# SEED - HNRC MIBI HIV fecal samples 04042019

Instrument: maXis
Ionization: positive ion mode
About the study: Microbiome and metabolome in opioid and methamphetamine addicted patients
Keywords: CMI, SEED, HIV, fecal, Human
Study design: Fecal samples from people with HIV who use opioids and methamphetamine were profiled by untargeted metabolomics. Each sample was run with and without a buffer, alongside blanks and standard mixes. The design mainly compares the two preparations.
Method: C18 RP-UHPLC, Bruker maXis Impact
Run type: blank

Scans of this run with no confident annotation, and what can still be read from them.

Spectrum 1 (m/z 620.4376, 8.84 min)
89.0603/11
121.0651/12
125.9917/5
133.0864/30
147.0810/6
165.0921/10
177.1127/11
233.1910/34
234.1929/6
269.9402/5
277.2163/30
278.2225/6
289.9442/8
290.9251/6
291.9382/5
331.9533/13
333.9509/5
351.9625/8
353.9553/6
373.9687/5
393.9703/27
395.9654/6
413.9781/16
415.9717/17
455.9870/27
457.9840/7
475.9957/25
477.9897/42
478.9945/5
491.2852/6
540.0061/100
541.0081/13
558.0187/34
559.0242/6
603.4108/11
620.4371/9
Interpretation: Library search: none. No formula scored well. Neutral losses: NH3 to 603.4108. Low-mass fragments fit 121.0651 C8H9O+, 89.0603 C4H9O2+.

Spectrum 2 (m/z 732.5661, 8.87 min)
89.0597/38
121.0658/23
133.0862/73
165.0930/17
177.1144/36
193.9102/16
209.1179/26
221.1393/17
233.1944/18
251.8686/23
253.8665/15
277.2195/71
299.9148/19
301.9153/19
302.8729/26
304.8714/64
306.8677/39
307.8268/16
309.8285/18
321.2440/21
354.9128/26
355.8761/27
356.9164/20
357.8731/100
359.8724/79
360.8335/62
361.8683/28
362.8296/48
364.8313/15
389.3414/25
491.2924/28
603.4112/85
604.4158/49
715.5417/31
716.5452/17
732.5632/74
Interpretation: Tentative composition C40H78NO10+. A better scan would help confirm this. Some main peaks are unassigned, so the spectrum may be mixed.

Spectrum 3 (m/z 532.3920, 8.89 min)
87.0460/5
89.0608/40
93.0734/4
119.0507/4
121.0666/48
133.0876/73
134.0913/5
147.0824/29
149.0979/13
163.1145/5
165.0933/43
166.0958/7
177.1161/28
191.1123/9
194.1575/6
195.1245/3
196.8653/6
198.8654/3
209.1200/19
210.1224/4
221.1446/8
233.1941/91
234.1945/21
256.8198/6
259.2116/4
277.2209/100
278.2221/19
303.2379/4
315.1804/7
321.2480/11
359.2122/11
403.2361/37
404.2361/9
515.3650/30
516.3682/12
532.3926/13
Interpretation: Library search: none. No formula scored well. Neutral losses: NH3 to 515.3650. Low-mass fragments fit 89.0608 C4H9O2+. Commonly read as 89.0608 (polyethylene glycol unit), though other structures fit.

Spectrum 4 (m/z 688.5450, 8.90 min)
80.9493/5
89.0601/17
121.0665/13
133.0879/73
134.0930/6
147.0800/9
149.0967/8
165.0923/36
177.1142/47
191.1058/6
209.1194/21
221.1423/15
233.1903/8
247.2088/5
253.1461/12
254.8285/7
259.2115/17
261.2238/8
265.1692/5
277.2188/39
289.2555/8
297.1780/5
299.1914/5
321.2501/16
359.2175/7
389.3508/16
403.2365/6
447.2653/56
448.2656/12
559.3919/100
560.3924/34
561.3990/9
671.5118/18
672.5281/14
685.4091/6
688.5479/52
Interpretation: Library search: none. No formula scored well. Low-mass fragments fit 149.0967 C10H13O+, 89.0601 C4H9O2+. Commonly read as 89.0601 (polyethylene glycol unit), though other structures fit.

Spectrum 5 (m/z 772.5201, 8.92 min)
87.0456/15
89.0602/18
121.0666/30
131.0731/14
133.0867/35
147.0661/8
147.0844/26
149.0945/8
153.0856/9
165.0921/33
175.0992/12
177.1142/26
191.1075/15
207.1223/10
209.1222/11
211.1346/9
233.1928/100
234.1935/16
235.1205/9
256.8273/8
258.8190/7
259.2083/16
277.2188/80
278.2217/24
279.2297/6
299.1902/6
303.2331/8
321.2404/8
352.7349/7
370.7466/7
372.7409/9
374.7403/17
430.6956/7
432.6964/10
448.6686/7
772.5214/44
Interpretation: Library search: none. No formula scored well. Low-mass fragments fit 89.0602 C4H9O2+. Commonly read as 89.0602 (polyethylene glycol unit), though other structures fit.

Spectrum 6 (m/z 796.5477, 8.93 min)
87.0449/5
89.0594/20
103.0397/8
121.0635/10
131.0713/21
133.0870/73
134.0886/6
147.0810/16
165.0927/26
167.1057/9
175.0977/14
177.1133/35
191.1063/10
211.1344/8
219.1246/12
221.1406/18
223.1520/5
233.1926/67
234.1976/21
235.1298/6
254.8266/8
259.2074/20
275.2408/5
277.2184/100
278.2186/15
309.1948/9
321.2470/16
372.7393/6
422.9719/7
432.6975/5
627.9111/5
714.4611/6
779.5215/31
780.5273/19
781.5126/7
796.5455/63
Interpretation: [M+NH4]+ of C40H74O14; a weak lead is Triton X-100.13, CC(C)(C)CC(C)(C)c1ccc(OCCOCCOCCOCCOCCOCCOCCOCCOCCOCCOCCOCCOCCO)cc1 or something close to it. Estimated probability 0.52.
Peak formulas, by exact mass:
- m/z 87.0449 C4H7O2+
- m/z 89.0594 C4H9O2+
- m/z 103.0397 C4H7O3+
- m/z 191.1063 C12H15O2+
- m/z 211.1344 C12H19O3+
- m/z 219.1246 C13H17NO2+•
- m/z 259.2074 C18H27O+
- m/z 277.2184 C18H29O2+
- m/z 321.2470 C23H31N+•
- m/z 714.4611 C34H68NO14+ loss of C6H10
- m/z 796.5455 C40H78NO14+ (precursor)
Chance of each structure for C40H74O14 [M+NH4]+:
- Triton X-100.13, CC(C)(C)CC(C)(C)c1ccc(OCCOCCOCCOCCOCCOCCOCCOCCOCCOCCOCCOCCOCCO)cc1 33%
- CCCCCCCCc1ccc(OCCOCCOCCOCCOCCOCCOCCOCCOCCOCCOCCOCCOCCO)cc1 11%
- other 56%

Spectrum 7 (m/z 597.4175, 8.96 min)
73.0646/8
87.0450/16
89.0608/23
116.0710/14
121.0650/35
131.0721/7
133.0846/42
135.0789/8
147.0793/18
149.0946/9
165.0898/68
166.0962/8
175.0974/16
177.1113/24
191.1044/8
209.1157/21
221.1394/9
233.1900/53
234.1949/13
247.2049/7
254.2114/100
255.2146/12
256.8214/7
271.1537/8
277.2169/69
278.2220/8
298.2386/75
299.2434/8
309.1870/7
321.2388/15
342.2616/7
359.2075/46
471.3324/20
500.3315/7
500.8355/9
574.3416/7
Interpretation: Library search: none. No formula scored well. Low-mass fragments fit 116.0710 C5H10NO2+, 89.0608 C4H9O2+, 87.0450 C4H7O2+. Commonly read as 89.0608 (polyethylene glycol unit), though other structures fit.

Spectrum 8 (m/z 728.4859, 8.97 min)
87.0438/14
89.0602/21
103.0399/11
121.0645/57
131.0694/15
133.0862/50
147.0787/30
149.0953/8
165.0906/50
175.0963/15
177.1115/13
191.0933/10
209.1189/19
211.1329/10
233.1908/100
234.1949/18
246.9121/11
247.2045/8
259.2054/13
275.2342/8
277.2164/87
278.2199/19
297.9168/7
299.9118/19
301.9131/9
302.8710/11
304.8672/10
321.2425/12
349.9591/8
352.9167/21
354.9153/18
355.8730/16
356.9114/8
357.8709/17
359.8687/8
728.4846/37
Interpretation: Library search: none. No formula scored well. Low-mass fragments fit 103.0399 C4H7O3+, 89.0602 C4H9O2+, 87.0438 C4H7O2+. Commonly read as 89.0602 (polyethylene glycol unit), though other structures fit.
